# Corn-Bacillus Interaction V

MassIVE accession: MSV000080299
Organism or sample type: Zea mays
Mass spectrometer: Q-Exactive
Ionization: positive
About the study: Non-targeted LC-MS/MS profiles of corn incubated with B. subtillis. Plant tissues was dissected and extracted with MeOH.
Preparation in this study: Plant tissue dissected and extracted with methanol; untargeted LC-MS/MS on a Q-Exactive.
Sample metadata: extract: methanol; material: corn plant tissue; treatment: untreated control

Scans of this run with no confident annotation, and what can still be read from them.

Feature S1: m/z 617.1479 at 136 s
strong (>30%): 453.079 [C21H18NaO10+ loss of C6H12O5] 471.090 [C21H20NaO11+ loss of C6H10O4] 617.148 [C27H30NaO15+ (precursor)]
medium (5-30%): 321.036 [C16H10NaO6+] 351.047 [C17H12NaO7+] 381.059 435.067 [C21H16NaO9+ loss of C6H14O6] 454.083 472.094
weak (<5%): 85.029 [C4H5O2+] 154.052 209.084 455.088 471.026
ID: Likely 2''-O-rhamnosylisoorietin, CC1OC(OC2C(c3c(O)cc4oc(-c5ccc(O)c(O)c5)cc(=O)c4c3O)OC(CO)C(O)C2O)C(O)C(O)C1O or a close isomer (C27H30O15, [M+Na]+).

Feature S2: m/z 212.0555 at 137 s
strong (>30%): 110.060 [C6H8NO+ loss of C3H2O4] 166.050 [C8H8NO3+ loss of CH2O2] 194.045 [C9H8NO4+ loss of H2O]
medium (5-30%): 95.049 [C6H7O+ loss of C3H3NO4] 122.060 [C7H8NO+ loss of C2H2O4] 123.044 [C7H7O2+ loss of C2H3NO3] 135.119 138.057 151.027 152.071 166.086 167.053 194.084 195.049
ID: [M+H]+ of C9H9NO5; a weak lead is DIMBOA, COc1ccc2c(c1)OC(O)C(=O)N2O or something close to it.
Candidates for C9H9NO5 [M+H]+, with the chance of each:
0.39 DIMBOA, COc1ccc2c(c1)OC(O)C(=O)N2O
0.05 N-hydroxy-N-(2-hydroxy-4-methoxyphenyl)-2-oxoacetamide, COc1ccc(N(O)C(=O)C=O)c(O)c1
0.04 4-hydroxy-7-methoxy-4-oxido-1,4-benzoxazin-4-ium-2-ol, COc1ccc2c(c1)OC(O)=C[N+]2([O-])O
0.52 other

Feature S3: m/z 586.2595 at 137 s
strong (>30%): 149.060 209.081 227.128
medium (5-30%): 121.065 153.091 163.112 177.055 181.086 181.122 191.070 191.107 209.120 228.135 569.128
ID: Fragments with one fitting formula: 163.112 C11H15O+, 121.065 C8H9O+.

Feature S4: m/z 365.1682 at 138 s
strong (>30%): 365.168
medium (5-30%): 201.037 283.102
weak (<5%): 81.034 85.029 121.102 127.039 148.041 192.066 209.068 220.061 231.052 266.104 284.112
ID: Fragments with one fitting formula: 85.029 C4H5O2+, 81.034 C5H5O+.

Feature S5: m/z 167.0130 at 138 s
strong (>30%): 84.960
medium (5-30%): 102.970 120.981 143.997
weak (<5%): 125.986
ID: Likely inorganic or metal-containing ion.

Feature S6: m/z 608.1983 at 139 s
strong (>30%): 163.112 [C11H15O+] 233.117 [C14H17O3+] 314.065 [C16H12NO6+] 413.087 [C21H17O9+ loss of C7H17NO5]
medium (5-30%): 86.060 [C4H8NO+] 140.068 145.101 [C11H13+] 173.096 [C12H13O+] 187.112 [C13H15O+] 191.107 [C12H15O2+] 299.055 [C16H11O6+] 327.050 [C17H11O7+] 368.077 [C19H14NO7+] 430.113 [C21H20NO9+ loss of C7H14O5]
ID: Ion formula probably C28H34NO14+. A better scan would help confirm this.

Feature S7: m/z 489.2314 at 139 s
strong (>30%): 489.230 [C21H38NaO11+ (precursor)]
medium (5-30%): 160.037 240.031
weak (<5%): 85.029 [C4H5O2+] 153.055 [C8H9O3+] 161.045 [C6H9O5+] 163.039 [C9H7O3+] 185.044 [C8H9O5+] 234.117 240.164 248.057 323.102 327.177 [C15H28NaO6+ loss of C6H10O5] 328.046
ID: Ion formula probably C21H38NaO11+. This ion alone may not settle the call.

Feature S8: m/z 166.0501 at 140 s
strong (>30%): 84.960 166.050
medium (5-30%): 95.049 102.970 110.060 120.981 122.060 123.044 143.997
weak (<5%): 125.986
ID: The ion is C8H8NO3+. Possibly formed in the source. Some main peaks are unassigned, so the spectrum may be mixed.
